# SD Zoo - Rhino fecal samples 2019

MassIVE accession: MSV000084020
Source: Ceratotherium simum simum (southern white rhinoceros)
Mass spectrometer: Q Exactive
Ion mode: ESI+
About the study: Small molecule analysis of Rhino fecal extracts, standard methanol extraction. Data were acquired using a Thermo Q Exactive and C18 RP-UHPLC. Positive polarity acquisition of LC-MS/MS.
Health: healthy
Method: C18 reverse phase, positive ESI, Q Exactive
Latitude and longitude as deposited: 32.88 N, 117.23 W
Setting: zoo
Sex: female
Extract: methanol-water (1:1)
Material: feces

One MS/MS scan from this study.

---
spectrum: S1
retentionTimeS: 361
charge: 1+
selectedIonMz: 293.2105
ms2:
  293.210: 100  # C18H29O3+ precursor
  81.070: 8  # C6H9+
  235.094: 7
  95.086: 6  # C7H11+
  79.054: 4  # C6H7+
Best ion formula, uncertain: C18H29O3+. This scan alone may not settle the call. Estimated probability 0.85.
